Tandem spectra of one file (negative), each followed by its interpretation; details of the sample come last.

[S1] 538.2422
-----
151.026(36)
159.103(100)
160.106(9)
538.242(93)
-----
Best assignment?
Tentatively the lipid PE 18:2;O3 (C23H42NO11P, [M-H]-). A better scan would help confirm this.
Peak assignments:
  159.103 C8H15O3-
  538.242 precursor

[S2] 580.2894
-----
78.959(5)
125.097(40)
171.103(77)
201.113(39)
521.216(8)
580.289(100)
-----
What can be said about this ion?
Ion formula probably C26H47NO11P-.
Peak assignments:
  78.959 O3P-
  125.097 C8H13O-
  171.103 C9H15O3-
  201.113 C10H17O4-
  521.216 C23H38O11P- (loss of C3H9N)
  580.289 precursor

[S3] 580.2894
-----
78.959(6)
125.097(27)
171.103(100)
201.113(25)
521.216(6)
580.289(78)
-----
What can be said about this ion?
Ion formula probably C26H47NO11P-. Likely class: Glycerophospholipids.
Peak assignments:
  78.959 O3P-
  125.097 C8H13O-
  171.103 C9H15O3-
  201.113 C10H17O4-
  521.216 C23H38O11P- (loss of C3H9N)
  580.289 precursor

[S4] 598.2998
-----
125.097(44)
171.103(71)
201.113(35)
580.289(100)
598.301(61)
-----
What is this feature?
Likely formula C26H50NO12P ([M-H]-, ion C26H49NO12P-).
Ranked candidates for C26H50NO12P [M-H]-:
  C[N+](C)(C)CCOP(=O)([O-])OCC(COC(O)CCCCCCCC(=O)O)OC(=O)CCCCCCCC(=O)O (in silico): 6%
  C[N+](C)(C)CCOP(=O)([O-])OCC(O)COC(=O)CCCCCCCC1OOC(CCCCCCCC(=O)O)O1 (in silico): 4%
  C[N+](C)(C)CCOP(=O)([O-])OCC(CO)OC(=O)CCCCCCCC1OOC(CCCCCCCC(=O)O)O1 (in silico): 3%
  not listed: 87%
Peak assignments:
  125.097 C8H13O-
  171.103 C9H15O3-
  201.113 C10H17O4-
  580.289 C26H47NO11P- (loss of H2O)
  598.301 precursor

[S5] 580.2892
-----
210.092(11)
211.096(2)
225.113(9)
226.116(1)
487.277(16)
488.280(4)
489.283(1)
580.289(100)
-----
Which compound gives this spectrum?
Ion formula probably C26H47NO11P-. A better scan would help confirm this.

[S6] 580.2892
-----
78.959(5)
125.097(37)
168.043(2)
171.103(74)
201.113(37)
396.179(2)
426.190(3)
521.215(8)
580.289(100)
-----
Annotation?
Ion formula probably C26H47NO11P-.
Peak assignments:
  78.959 O3P-
  125.097 C8H13O-
  171.103 C9H15O3-
  201.113 C10H17O4-
  521.215 C23H38O11P- (loss of C3H9N)
  580.289 precursor

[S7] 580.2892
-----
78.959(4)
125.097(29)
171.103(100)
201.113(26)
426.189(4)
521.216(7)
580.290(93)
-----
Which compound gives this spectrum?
Ion formula probably C26H47NO11P-. Likely class: Glycerophospholipids.
Peak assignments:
  78.959 O3P-
  125.097 C8H13O-
  171.103 C9H15O3-
  201.113 C10H17O4-
  426.189 C17H33NO9P-
  521.216 C23H38O11P- (loss of C3H9N)
  580.290 precursor

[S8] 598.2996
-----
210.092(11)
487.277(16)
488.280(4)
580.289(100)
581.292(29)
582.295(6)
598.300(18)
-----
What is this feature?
Likely formula C26H50NO12P ([M-H]-, ion C26H49NO12P-). A better scan would help confirm this.
Peak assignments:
  210.092 C14H12NO-
  580.289 C26H47NO11P- (loss of H2O)
  598.300 precursor

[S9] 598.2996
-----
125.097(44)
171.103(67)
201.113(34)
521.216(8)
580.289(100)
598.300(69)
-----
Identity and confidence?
Likely formula C26H50NO12P ([M-H]-, ion C26H49NO12P-).
Ranked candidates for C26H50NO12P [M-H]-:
  C[N+](C)(C)CCOP(=O)([O-])OCC(COC(O)CCCCCCCC(=O)O)OC(=O)CCCCCCCC(=O)O (in silico): 6%
  C[N+](C)(C)CCOP(=O)([O-])OCC(O)COC(=O)CCCCCCCC1OOC(CCCCCCCC(=O)O)O1 (in silico): 4%
  C[N+](C)(C)CCOP(=O)([O-])OCC(CO)OC(=O)CCCCCCCC1OOC(CCCCCCCC(=O)O)O1 (in silico): 3%
  not listed: 87%
Peak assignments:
  125.097 C8H13O-
  171.103 C9H15O3-
  201.113 C10H17O4-
  521.216 C23H38O11P- (loss of C3H11NO)
  580.289 C26H47NO11P- (loss of H2O)
  598.300 precursor

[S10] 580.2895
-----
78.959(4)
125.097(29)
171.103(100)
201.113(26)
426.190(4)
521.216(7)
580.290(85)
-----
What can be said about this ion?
Ion formula probably C26H47NO11P-.
Peak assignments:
  125.097 C8H13O-
  171.103 C9H15O3-
  201.113 C10H17O4-
  426.190 C17H33NO9P-
  521.216 C23H38O11P- (loss of C3H9N)
  580.290 precursor

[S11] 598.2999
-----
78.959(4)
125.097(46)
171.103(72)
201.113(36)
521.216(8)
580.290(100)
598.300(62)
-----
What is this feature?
Likely formula C26H50NO12P ([M-H]-, ion C26H49NO12P-).
Ranked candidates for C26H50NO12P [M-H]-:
  C[N+](C)(C)CCOP(=O)([O-])OCC(COC(O)CCCCCCCC(=O)O)OC(=O)CCCCCCCC(=O)O (in silico): 6%
  C[N+](C)(C)CCOP(=O)([O-])OCC(O)COC(=O)CCCCCCCC1OOC(CCCCCCCC(=O)O)O1 (in silico): 4%
  C[N+](C)(C)CCOP(=O)([O-])OCC(CO)OC(=O)CCCCCCCC1OOC(CCCCCCCC(=O)O)O1 (in silico): 3%
  not listed: 87%
Peak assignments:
  78.959 O3P-
  125.097 C8H13O-
  171.103 C9H15O3-
  201.113 C10H17O4-
  521.216 C23H38O11P- (loss of C3H11NO)
  580.290 C26H47NO11P- (loss of H2O)
  598.300 precursor

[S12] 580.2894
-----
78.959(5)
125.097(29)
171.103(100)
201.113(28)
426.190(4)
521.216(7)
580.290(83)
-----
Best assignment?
Ion formula probably C26H47NO11P-. Likely class: Glycerophospholipids.
Peak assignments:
  78.959 O3P-
  125.097 C8H13O-
  171.103 C9H15O3-
  201.113 C10H17O4-
  426.190 C17H33NO9P-
  521.216 C23H38O11P- (loss of C3H9N)
  580.290 precursor

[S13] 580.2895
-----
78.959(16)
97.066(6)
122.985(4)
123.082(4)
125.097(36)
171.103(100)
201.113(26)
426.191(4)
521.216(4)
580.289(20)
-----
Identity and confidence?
Ion formula probably C26H47NO11P-.
Peak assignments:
  78.959 O3P-
  97.066 C6H9O-
  125.097 C8H13O-
  171.103 C9H15O3-
  201.113 C10H17O4-
  426.191 C17H33NO9P-
  521.216 C23H38O11P- (loss of C3H9N)
  580.289 precursor

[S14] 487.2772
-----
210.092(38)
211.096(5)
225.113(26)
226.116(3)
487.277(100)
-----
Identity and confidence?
Likely formula C22H40N4O8 ([M-H]-, ion C22H39N4O8-). A better scan would help confirm this.
Peak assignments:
  210.092 C14H12NO-
  225.113 C12H17O4-
  487.277 precursor

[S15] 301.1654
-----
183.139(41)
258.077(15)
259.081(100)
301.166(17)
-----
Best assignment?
Ion formula C15H25O6-; adduct and structure open. A better scan would help confirm this.

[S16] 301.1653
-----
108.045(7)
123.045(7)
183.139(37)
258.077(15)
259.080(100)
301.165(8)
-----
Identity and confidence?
Ion formula C15H25O6-; adduct and structure open. A better scan would help confirm this. Some main peaks are unassigned, so the spectrum may be mixed.

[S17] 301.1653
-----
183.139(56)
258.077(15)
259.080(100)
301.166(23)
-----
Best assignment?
Ion formula C15H25O6-; adduct and structure open. A better scan would help confirm this.

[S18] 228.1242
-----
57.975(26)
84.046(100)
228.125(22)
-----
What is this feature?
Ion formula probably C11H18NO4-.
Peak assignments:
  84.046 C4H6NO-
  228.125 precursor

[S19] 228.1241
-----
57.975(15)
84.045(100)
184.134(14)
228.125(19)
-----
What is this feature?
Likely formula C11H19NO4 ([M-H]-, ion C11H18NO4-).
Peak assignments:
  84.045 C4H6NO-
  184.134 C10H18NO2- (loss of CO2)
  228.125 precursor

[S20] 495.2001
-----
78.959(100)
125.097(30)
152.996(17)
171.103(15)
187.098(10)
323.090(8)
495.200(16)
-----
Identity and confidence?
Tentatively the lipid PA 18:2;O3 (C21H37O11P, [M-H]-).
Peak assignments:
  78.959 O3P-
  125.097 C8H13O-
  152.996 C3H6O5P-
  171.103 C9H15O3-
  187.098 C9H15O4-
  323.090 C12H20O8P-
  495.200 precursor

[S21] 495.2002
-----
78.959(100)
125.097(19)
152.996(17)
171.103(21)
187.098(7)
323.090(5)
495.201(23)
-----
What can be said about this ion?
Tentatively the lipid PA 18:2;O3 (C21H37O11P, [M-H]-).
Peak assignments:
  78.959 O3P-
  125.097 C8H13O-
  152.996 C3H6O5P-
  171.103 C9H15O3-
  187.098 C9H15O4-
  323.090 C12H20O8P-
  495.201 precursor

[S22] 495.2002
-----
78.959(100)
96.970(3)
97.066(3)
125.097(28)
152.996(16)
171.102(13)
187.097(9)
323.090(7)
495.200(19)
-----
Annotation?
Tentatively the lipid PA 18:2;O3 (C21H37O11P, [M-H]-).
Peak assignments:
  78.959 O3P-
  125.097 C8H13O-
  152.996 C3H6O5P-
  171.102 C9H15O3-
  187.097 C9H15O4-
  323.090 C12H20O8P-
  495.200 precursor

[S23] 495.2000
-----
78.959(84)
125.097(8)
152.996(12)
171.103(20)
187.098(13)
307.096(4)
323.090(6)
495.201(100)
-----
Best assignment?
Tentatively the lipid PA 18:2;O3 (C21H37O11P, [M-H]-).
Peak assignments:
  78.959 O3P-
  125.097 C8H13O-
  152.996 C3H6O5P-
  171.103 C9H15O3-
  187.098 C9H15O4-
  307.096 C12H20O7P-
  323.090 C12H20O8P-
  495.201 precursor

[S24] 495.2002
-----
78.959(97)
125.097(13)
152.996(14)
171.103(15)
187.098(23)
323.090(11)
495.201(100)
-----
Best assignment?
Tentatively the lipid PA 18:2;O3 (C21H37O11P, [M-H]-).
Peak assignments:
  78.959 O3P-
  125.097 C8H13O-
  152.996 C3H6O5P-
  171.103 C9H15O3-
  187.098 C9H15O4-
  323.090 C12H20O8P-
  495.201 precursor

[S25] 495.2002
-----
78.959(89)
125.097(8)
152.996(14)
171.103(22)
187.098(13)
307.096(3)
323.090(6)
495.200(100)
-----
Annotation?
Tentatively the lipid PA 18:2;O3 (C21H37O11P, [M-H]-).
Peak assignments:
  78.959 O3P-
  125.097 C8H13O-
  152.996 C3H6O5P-
  171.103 C9H15O3-
  187.098 C9H15O4-
  323.090 C12H20O8P-
  495.200 precursor
